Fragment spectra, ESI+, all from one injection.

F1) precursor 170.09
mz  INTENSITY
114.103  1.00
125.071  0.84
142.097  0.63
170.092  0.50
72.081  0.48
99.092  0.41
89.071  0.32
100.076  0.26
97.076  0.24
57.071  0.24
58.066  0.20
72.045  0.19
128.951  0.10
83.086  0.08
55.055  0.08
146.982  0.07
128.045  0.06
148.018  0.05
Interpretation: Fragments with one fitting formula: 114.103 C5H12N3+, 100.076 C5H10NO+, 99.092 C5H11N2+, 89.071 C3H9N2O+, 72.081 C4H10N+, 72.045 C3H6NO+, 58.066 C3H8N+. RT 3.6 min.

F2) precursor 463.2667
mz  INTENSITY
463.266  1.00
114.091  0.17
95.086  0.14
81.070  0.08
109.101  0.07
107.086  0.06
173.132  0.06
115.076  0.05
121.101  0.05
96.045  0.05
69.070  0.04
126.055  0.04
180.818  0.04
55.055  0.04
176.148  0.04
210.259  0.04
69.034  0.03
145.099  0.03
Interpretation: Fragments with one fitting formula: 173.132 C13H17+, 115.076 C6H11O2+, 114.091 C6H12NO+, 109.101 C8H13+, 107.086 C8H11+, 96.045 C5H6NO+, 95.086 C7H11+, 81.070 C6H9+. RT 6.0 min.

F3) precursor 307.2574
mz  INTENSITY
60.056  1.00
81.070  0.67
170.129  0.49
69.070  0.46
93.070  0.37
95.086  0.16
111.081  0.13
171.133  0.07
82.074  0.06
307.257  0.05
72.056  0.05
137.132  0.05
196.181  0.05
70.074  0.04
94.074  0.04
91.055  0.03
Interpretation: Fragments with one fitting formula: 95.086 C7H11+, 93.070 C7H9+, 81.070 C6H9+, 69.070 C5H9+. RT 5.5 min.

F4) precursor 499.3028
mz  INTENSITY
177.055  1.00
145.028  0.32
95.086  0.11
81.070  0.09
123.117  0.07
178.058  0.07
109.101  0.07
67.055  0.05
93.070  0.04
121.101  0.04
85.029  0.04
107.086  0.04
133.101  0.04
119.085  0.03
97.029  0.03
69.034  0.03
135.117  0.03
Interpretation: Fragments with one fitting formula: 109.101 C8H13+, 95.086 C7H11+, 81.070 C6H9+, 67.055 C5H7+. RT 5.7 min.

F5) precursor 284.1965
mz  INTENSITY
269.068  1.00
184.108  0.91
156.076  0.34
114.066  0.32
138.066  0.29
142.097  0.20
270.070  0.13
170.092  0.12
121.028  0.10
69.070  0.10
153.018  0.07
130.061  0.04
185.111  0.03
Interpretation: Fragments with one fitting formula: 142.097 C6H12N3O+, 138.066 C6H8N3O+, 114.066 C4H8N3O+, 69.070 C5H9+. RT 3.2 min.

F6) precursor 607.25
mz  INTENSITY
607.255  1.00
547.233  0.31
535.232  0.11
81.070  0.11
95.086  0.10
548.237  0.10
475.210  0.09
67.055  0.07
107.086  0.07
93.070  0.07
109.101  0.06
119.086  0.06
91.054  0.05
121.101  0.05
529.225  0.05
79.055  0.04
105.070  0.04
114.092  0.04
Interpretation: Fragments with one fitting formula: 119.086 C9H11+, 109.101 C8H13+, 107.086 C8H11+, 95.086 C7H11+, 93.070 C7H9+, 91.054 C7H7+, 81.070 C6H9+, 67.055 C5H7+. Possible markers: 91.054 (benzyl or tropylium). RT 7.2 min.

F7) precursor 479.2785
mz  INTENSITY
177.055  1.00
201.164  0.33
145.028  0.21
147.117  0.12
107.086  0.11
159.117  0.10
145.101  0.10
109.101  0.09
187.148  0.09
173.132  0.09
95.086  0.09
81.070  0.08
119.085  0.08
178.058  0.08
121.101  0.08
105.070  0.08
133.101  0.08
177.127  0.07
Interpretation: Fragments with one fitting formula: 173.132 C13H17+, 159.117 C12H15+, 145.101 C11H13+, 119.085 C9H11+, 109.101 C8H13+, 107.086 C8H11+, 95.086 C7H11+, 81.070 C6H9+. RT 5.6 min.

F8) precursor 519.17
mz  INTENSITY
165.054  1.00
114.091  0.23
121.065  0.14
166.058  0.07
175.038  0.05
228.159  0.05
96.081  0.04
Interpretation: Fragments with one fitting formula: 121.065 C8H9O+, 114.091 C6H12NO+. RT 3.2 min.

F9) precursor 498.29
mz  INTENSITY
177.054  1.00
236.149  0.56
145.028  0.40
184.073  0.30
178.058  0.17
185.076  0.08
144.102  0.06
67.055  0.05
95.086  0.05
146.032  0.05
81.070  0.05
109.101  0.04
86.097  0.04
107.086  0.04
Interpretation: Fragments with one fitting formula: 95.086 C7H11+, 67.055 C5H7+. RT 5.9 min.

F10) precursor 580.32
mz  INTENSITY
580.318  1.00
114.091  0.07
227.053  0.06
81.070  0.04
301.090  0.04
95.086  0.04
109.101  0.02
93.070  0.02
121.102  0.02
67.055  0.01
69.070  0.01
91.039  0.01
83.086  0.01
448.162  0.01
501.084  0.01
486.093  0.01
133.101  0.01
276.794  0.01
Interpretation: Fragments with one fitting formula: 114.091 C6H12NO+, 109.101 C8H13+, 95.086 C7H11+, 93.070 C7H9+, 91.039 C3H7O3+, 81.070 C6H9+, 69.070 C5H9+. RT 6.2 min.

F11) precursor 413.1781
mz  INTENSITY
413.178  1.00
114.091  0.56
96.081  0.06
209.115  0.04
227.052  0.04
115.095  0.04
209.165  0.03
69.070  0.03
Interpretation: Fragments with one fitting formula: 114.091 C6H12NO+, 96.081 C6H10N+. RT 3.1 min.

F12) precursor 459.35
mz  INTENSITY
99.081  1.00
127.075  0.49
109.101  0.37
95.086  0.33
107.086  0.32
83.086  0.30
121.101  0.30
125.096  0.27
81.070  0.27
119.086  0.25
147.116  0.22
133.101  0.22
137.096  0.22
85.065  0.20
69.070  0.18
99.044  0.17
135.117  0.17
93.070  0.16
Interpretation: Best ion formula, uncertain: C25H48NO6+. The selected precursor is its M+1 isotope peak. RT 6.5 min.

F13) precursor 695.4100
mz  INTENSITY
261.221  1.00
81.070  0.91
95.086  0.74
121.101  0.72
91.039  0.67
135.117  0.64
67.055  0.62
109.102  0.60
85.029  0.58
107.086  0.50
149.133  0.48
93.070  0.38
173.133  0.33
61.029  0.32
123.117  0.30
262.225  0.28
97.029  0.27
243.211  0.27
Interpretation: Fragments with one fitting formula: 149.133 C11H17+, 109.102 C8H13+, 107.086 C8H11+, 95.086 C7H11+, 91.039 C3H7O3+, 85.029 C4H5O2+, 81.070 C6H9+, 67.055 C5H7+. RT 5.3 min.

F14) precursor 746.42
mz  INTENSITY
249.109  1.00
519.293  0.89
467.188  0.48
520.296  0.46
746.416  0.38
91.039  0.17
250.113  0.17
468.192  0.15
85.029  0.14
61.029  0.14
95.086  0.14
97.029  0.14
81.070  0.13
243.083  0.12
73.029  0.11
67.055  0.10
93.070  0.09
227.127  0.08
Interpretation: Fragments with one fitting formula: 97.029 C5H5O2+, 95.086 C7H11+, 91.039 C3H7O3+, 85.029 C4H5O2+, 81.070 C6H9+, 73.029 C3H5O2+, 67.055 C5H7+, 61.029 C2H5O2+. RT 6.7 min.

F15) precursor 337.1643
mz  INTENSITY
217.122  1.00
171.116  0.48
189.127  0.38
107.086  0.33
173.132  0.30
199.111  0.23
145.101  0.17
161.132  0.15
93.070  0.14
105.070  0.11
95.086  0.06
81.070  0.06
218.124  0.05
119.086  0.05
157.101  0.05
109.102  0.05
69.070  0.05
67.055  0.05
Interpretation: Fragments with one fitting formula: 173.132 C13H17+, 171.116 C13H15+, 161.132 C12H17+, 145.101 C11H13+, 107.086 C8H11+, 105.070 C8H9+, 95.086 C7H11+, 93.070 C7H9+. RT 4.0 min.

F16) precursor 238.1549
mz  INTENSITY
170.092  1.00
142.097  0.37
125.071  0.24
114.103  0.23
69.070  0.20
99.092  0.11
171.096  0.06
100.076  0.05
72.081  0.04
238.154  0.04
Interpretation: Fragments with one fitting formula: 170.092 C7H12N3O2+, 142.097 C6H12N3O+, 125.071 C6H9N2O+, 114.103 C5H12N3+, 100.076 C5H10NO+, 99.092 C5H11N2+, 69.070 C5H9+. RT 3.6 min.

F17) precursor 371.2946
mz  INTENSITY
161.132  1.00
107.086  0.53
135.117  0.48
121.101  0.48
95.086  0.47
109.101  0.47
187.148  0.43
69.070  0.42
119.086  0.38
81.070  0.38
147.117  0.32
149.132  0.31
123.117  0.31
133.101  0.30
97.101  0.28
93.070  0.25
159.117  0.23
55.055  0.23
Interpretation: Fragments with one fitting formula: 161.132 C12H17+, 149.132 C11H17+, 119.086 C9H11+, 109.101 C8H13+, 107.086 C8H11+, 95.086 C7H11+, 81.070 C6H9+, 69.070 C5H9+. RT 7.2 min.

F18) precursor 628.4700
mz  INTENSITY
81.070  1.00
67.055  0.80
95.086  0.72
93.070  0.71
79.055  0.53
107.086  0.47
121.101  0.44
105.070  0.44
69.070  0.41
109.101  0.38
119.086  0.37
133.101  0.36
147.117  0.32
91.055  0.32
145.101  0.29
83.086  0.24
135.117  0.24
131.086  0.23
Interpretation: Fragments with one fitting formula: 107.086 C8H11+, 105.070 C8H9+, 95.086 C7H11+, 93.070 C7H9+, 81.070 C6H9+, 79.055 C6H7+, 69.070 C5H9+, 67.055 C5H7+. RT 6.6 min.

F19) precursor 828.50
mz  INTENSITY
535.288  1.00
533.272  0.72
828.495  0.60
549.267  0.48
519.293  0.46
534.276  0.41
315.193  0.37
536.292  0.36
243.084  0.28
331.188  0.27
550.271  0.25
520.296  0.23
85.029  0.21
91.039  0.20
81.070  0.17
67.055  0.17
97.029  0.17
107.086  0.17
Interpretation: Fragments with one fitting formula: 107.086 C8H11+, 97.029 C5H5O2+, 91.039 C3H7O3+, 85.029 C4H5O2+, 81.070 C6H9+, 67.055 C5H7+. RT 6.9 min.

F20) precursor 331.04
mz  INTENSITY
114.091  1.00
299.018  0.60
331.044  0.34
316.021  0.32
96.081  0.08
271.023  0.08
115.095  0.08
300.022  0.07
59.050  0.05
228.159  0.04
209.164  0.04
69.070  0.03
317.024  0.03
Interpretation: Fragments with one fitting formula: 114.091 C6H12NO+, 96.081 C6H10N+. RT 3.1 min.

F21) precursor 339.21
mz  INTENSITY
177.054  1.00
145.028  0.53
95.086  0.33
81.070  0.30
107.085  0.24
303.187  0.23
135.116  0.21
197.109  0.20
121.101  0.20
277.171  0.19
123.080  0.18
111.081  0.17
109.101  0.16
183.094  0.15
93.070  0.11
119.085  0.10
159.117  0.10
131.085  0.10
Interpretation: Fragments with one fitting formula: 123.080 C8H11O+, 119.085 C9H11+, 111.081 C7H11O+, 109.101 C8H13+, 107.085 C8H11+, 95.086 C7H11+, 93.070 C7H9+, 81.070 C6H9+. RT 3.6 min.

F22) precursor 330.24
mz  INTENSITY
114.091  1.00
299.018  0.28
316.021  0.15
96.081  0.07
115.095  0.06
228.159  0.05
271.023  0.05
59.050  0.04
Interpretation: Fragments with one fitting formula: 114.091 C6H12NO+, 96.081 C6H10N+. RT 3.1 min.

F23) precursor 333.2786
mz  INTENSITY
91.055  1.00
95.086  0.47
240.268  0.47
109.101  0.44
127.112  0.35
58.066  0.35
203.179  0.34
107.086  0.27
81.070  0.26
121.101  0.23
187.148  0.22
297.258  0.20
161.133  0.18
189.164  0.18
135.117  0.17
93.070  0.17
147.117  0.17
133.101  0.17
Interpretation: Fragments with one fitting formula: 161.133 C12H17+, 127.112 C8H15O+, 109.101 C8H13+, 107.086 C8H11+, 95.086 C7H11+, 91.055 C7H7+, 81.070 C6H9+, 58.066 C3H8N+. Possible markers: 91.055 (benzyl or tropylium). RT 6.0 min.

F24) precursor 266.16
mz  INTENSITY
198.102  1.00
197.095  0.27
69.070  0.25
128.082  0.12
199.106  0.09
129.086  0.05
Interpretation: Fragments with one fitting formula: 128.082 C5H10N3O+, 69.070 C5H9+. RT 3.6 min.

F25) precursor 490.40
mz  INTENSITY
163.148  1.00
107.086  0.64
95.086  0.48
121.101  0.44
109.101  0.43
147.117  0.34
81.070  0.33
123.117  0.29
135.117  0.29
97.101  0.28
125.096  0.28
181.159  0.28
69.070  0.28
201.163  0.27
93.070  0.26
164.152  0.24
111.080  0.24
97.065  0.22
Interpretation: Fragments with one fitting formula: 163.148 C12H19+, 125.096 C8H13O+, 109.101 C8H13+, 107.086 C8H11+, 97.101 C7H13+, 95.086 C7H11+, 81.070 C6H9+, 69.070 C5H9+. RT 7.2 min.

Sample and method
Sample origin: Euphorbiaceae
Instrument: Q-Exactive Plus
Preparation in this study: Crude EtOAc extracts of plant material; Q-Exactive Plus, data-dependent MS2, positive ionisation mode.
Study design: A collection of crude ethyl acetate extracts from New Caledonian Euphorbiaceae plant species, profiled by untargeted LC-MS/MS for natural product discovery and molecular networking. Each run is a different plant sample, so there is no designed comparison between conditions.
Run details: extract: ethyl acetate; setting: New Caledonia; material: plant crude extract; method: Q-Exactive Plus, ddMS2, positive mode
Project: New Caledonian Euphorbiaceae part1
Tags: euphorbiaceae, new-caledonia
